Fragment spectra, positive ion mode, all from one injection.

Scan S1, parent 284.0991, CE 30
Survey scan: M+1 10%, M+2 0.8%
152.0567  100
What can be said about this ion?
Precursor loses C5H8O4 to 152.0567. Likely formula C10H13N5O5 ([M+H]+, ion C10H14N5O5+). A better scan would help confirm this. RT = 1.1 min.
Possible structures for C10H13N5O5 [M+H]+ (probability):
0.22 Guanosine, Nc1nc2c(ncn2C2OC(CO)C(O)C2O)c(=O)[nH]1
0.78 none of these

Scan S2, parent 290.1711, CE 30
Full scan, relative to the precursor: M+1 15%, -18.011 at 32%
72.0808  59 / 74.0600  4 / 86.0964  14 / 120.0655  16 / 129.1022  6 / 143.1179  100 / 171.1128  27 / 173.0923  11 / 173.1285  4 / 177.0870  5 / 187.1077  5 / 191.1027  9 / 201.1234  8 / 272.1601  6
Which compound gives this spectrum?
[M+H]+ of C12H23N3O5; a weak lead is Val-Ala-Thr, CC(NC(=O)C(N)C(C)C)C(=O)NC(C(=O)O)C(C)O or something close to it. RT = 1.1 min.
Possible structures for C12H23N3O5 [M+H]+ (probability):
0.56 Val-Ala-Thr, CC(NC(=O)C(N)C(C)C)C(=O)NC(C(=O)O)C(C)O
0.03 Ala-Val-Thr, CC(N)C(=O)NC(C(=O)NC(C(=O)O)C(C)O)C(C)C
0.41 none of these

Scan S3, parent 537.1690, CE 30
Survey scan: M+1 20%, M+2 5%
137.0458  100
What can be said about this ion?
Best ion formula, uncertain: C20H25N8O10+. A better scan would help confirm this. RT = 1.1 min.
Possible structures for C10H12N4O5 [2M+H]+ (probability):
0.30 Inosine, O=c1nc[nH]c2c1ncn2C1OC(CO)C(O)C1O
0.70 none of these

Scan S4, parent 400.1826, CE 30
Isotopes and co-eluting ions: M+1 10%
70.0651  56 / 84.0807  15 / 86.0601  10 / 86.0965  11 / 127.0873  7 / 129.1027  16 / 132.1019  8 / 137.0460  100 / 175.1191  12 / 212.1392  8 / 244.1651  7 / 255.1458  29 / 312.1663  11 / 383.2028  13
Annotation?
Low-mass fragments fit 137.0460 C5H5N4O+, 86.0965 C5H12N+, 86.0601 C4H8NO+, 84.0807 C5H10N+, 70.0651 C4H8N+. Often a marker: 70.0651 (proline immonium); isomers are possible. Formula candidates: C16H26N5O7+ 0.26. RT = 1.1 min

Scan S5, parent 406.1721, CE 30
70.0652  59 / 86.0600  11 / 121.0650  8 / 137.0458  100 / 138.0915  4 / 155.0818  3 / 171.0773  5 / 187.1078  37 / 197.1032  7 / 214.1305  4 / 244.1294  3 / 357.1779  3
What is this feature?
Low-mass fragments fit 137.0458 C5H5N4O+, 121.0650 C8H9O+, 86.0600 C4H8NO+, 70.0652 C4H8N+. Often a marker: 70.0652 (proline immonium); isomers are possible. Formula candidates: C18H24N5O6+ 0.50. The spectrum may be mixed. RT = 1.1 min

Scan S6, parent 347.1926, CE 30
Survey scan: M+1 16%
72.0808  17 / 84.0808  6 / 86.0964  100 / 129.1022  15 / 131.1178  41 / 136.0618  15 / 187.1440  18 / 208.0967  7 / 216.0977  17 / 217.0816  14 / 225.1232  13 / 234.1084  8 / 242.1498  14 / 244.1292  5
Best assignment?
[M+H]+ of C14H26N4O6; a weak lead is Ile-Gln-Ser, CCC(C)C(N)C(=O)NC(CCC(N)=O)C(=O)NC(CO)C(=O)O or something close to it. RT = 1.1 min.
Possible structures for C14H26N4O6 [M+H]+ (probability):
0.20 Ile-Gln-Ser, CCC(C)C(N)C(=O)NC(CCC(N)=O)C(=O)NC(CO)C(=O)O
0.12 Leu-Gln-Ser, CC(C)CC(N)C(=O)NC(CCC(N)=O)C(=O)NC(CO)C(=O)O
0.68 none of these

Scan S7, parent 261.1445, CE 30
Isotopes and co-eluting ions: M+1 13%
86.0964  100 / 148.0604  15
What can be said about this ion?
[M+H]+ of C11H20N2O5; a weak lead is 2-[[(2S)-2-aminohexanoyl]amino]pentanedioic acid, CCCCC(N)C(=O)NC(CCC(=O)O)C(=O)O or something close to it. Class: Carboxylic acids and derivatives. RT = 1.1 min

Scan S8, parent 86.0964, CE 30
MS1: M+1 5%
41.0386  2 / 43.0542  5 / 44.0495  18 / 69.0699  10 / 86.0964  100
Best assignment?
Precursor loses NH3 to 69.0699, C3H6 to 44.0495, C2H7N to 41.0386. Likely formula C5H11N ([M+H]+, ion C5H12N+). RT = 1.1 min.
Possible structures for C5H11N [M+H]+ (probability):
0.07 pentan-2-imine, CCCC(C)=N
0.03 2-methylbutan-1-imine, CCC(C)C=N
0.90 none of these

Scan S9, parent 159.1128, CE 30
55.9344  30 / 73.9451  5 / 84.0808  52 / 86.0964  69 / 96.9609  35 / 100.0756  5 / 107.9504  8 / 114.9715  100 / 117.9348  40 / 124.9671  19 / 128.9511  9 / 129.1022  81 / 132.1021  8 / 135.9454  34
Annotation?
Precursor loses CH2O to 129.1022, C2H5NO2 to 84.0808. Best ion formula, uncertain: C7H15N2O2+. Some main peaks are unassigned, so the spectrum may be mixed. RT = 1.1 min

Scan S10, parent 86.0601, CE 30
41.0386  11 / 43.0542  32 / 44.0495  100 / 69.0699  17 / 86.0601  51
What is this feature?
Precursor loses C2H2O to 44.0495, HNCO to 43.0542. Likely formula C4H7NO ([M+H]+, ion C4H8NO+). The spectrum may be mixed. RT = 1.2 min.
Possible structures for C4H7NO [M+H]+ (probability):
0.10 pyrrolidin-3-one, O=C1CCNC1
0.03 2-methylazetidin-3-one, CC1NCC1=O
0.87 none of these

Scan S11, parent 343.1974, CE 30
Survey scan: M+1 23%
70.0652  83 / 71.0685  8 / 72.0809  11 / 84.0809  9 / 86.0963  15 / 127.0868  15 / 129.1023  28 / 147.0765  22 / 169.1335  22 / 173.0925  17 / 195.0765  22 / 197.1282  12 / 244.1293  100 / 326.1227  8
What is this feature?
Likely formula C15H26N4O5 ([M+H]+, ion C15H27N4O5+). RT = 1.2 min

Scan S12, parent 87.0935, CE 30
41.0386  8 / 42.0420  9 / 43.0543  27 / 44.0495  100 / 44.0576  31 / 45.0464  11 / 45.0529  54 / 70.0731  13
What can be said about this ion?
The ion at 44.0495 would be the monomer if this is a proton-bound dimer. Low-mass fragments fit 44.0495 C2H6N+, 43.0543 C3H7+, 41.0386 C3H5+. The spectrum may be mixed. RT = 1.2 min

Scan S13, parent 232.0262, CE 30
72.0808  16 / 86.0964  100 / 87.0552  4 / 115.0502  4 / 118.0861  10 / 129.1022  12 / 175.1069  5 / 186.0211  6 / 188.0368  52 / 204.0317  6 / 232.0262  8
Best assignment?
Precursor loses CO2 to 188.0368. RT = 1.2 min

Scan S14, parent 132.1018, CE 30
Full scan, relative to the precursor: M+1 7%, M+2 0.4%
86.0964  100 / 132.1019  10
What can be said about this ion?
Precursor loses CH2O2 to 86.0964. Likely formula C6H13NO2 ([M+H]+, ion C6H14NO2+). Class: Carboxylic acids and derivatives. A better scan would help confirm this. RT = 1.2 min.
Possible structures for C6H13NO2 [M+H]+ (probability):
0.45 Leucine, CC(C)CC(N)C(=O)O
0.06 Isoleucine, CCC(C)C(N)C(=O)O
0.49 none of these

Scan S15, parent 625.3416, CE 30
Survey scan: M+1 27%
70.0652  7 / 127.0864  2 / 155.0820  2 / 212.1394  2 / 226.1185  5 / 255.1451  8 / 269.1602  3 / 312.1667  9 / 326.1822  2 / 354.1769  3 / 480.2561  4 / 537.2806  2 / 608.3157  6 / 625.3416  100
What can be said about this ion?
Precursor loses NH3 to 608.3157. Low-mass fragments fit 127.0864 C6H11N2O+, 70.0652 C4H8N+. Often a marker: 70.0652 (proline immonium); isomers are possible. RT = 1.2 min

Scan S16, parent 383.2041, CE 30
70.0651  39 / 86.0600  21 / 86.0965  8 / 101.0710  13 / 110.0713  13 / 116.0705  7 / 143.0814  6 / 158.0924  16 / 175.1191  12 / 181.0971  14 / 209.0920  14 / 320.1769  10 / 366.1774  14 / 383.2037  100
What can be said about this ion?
Precursor loses NH3 to 366.1774. Low-mass fragments fit 158.0924 C6H12N3O2+, 110.0713 C5H8N3+, 101.0710 C4H9N2O+, 86.0600 C4H8NO+, 70.0651 C4H8N+. Often a marker: 110.0713 (histidine immonium), 70.0651 (proline immonium); isomers are possible. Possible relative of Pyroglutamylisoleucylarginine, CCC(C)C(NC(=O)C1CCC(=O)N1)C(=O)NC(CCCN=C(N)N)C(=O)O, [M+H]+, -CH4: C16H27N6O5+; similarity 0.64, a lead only. RT = 1.2 min

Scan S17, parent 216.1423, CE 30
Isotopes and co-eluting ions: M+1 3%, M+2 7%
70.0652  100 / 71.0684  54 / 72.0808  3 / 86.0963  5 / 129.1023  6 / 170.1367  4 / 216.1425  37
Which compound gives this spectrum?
[M+H]+ of C10H18N2O3; probably H-Pro-Val-OH, CC(C)C(NC(=O)C1CCCN1)C(=O)O or a near isomer. What was isolated is the M+1 isotope of that ion. RT = 1.2 min

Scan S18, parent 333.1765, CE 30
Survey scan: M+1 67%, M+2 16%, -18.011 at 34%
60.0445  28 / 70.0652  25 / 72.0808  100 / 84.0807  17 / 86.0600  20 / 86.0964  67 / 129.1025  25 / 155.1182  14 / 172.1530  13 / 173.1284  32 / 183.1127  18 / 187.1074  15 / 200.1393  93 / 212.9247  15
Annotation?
Low-mass fragments fit 173.1284 C8H17N2O2+, 129.1025 C6H13N2O+, 86.0964 C5H12N+, 72.0808 C4H10N+, 60.0445 C2H6NO+. Often a marker: 86.0964 (leucine or isoleucine immonium); isomers are possible. RT = 1.2 min

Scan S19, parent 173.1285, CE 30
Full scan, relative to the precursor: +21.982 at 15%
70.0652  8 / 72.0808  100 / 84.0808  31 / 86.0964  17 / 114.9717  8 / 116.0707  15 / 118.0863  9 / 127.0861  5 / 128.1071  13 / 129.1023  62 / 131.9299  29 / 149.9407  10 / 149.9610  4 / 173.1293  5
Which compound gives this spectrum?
Precursor loses CH3NO to 128.1071. Likely formula C8H16N2O2 ([M+H]+, ion C8H17N2O2+). RT = 1.2 min

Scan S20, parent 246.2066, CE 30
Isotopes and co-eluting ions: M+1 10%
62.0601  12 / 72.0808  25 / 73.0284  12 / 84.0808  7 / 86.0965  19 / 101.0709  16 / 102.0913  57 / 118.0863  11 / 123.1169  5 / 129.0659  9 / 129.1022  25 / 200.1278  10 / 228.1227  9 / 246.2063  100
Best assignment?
Best ion formula, uncertain: C13H28NO3+. RT = 1.2 min

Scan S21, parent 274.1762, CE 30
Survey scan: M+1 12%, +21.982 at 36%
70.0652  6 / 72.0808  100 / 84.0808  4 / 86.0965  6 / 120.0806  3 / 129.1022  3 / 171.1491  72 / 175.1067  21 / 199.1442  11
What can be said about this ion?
Precursor loses C2H5NO2 to 199.1442. [M+H]+ of C12H23N3O4; a weak lead is Val-Val-Gly, CC(C)C(N)C(=O)NC(C(=O)NCC(=O)O)C(C)C or something close to it. RT = 1.2 min.
Possible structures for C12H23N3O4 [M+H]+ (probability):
0.59 Val-Val-Gly, CC(C)C(N)C(=O)NC(C(=O)NCC(=O)O)C(C)C
0.41 none of these

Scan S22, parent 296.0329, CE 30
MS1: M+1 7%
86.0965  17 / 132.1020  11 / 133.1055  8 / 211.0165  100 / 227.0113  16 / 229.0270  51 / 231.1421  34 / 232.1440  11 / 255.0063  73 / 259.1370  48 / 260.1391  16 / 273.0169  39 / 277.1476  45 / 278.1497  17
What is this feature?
Low-mass fragments fit 86.0965 C5H12N+. Often a marker: 86.0965 (leucine or isoleucine immonium); isomers are possible. RT = 1.3 min

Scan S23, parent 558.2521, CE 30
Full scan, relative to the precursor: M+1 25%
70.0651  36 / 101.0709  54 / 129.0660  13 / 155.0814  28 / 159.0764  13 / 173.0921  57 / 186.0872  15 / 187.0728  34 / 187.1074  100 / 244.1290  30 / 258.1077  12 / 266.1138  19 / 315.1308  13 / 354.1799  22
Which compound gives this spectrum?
Likely formula C22H35N7O10 ([M+H]+, ion C22H36N7O10+). RT = 1.3 min

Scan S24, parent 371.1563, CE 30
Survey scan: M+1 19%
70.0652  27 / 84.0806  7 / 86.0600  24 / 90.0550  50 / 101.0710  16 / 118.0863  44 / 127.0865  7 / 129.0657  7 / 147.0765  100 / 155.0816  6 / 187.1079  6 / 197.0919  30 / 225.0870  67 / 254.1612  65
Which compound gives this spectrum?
Likely formula C15H22N4O7 ([M+H]+, ion C15H23N4O7+). RT = 1.3 min

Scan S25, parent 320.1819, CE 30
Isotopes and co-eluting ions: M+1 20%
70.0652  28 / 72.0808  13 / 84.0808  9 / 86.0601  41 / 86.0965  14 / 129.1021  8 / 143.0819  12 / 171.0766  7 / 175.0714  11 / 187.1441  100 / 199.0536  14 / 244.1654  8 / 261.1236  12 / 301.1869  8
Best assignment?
Best ion formula, uncertain: C13H26N3O6+. This spectrum alone may not be enough to confirm it. RT = 1.3 min.
Possible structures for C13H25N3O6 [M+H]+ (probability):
0.30 Thr-Thr-Val, CC(C)C(NC(=O)C(NC(=O)C(N)C(C)O)C(C)O)C(=O)O
0.70 none of these

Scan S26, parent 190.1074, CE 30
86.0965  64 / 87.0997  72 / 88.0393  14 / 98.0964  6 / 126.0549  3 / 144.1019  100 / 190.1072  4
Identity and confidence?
Precursor loses CH2O2 to 144.1019. Best ion formula, uncertain: C8H16NO4+. This spectrum alone may not be enough to confirm it. The spectrum may be mixed. RT = 1.3 min

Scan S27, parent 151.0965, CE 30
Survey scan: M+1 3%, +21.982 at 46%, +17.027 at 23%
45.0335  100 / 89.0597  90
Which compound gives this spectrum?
Likely Triethylene glycol, OCCOCCOCCO (C6H14O4, [M+H]+). RT = 1.3 min.
Possible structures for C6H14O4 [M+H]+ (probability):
0.75 Triethylene glycol, OCCOCCOCCO
0.25 none of these

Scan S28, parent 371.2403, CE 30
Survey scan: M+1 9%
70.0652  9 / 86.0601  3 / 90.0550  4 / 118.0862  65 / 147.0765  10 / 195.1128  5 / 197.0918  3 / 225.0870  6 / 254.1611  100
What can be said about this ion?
Low-mass fragments fit 147.0765 C5H11N2O3+, 118.0862 C5H12NO2+, 70.0652 C4H8N+. Formula candidates: C16H31N6O4+ 0.54. Top candidate: [M+H]+ of C16H30N6O4. RT = 1.3 min

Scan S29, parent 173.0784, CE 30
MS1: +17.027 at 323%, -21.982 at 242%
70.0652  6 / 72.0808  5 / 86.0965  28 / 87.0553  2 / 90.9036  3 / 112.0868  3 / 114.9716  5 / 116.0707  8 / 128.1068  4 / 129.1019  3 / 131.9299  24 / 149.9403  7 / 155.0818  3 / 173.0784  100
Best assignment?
Low-mass fragments fit 116.0707 C5H10NO2+, 112.0868 C5H10N3+, 70.0652 C4H8N+. Often a marker: 70.0652 (proline immonium); isomers are possible. RT = 1.3 min

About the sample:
Source: Lacticaseibacillus casei
Instrument: Thermo Orbitrap Exploris 120
Time: 2 hours
Material: bacterial cells
Method: positive ion mode, reversed phase
Genotype: evolved strain
Treatment: hydrogen peroxide oxidative stress
Dose: 1.5 mM
Medium: MRS
Data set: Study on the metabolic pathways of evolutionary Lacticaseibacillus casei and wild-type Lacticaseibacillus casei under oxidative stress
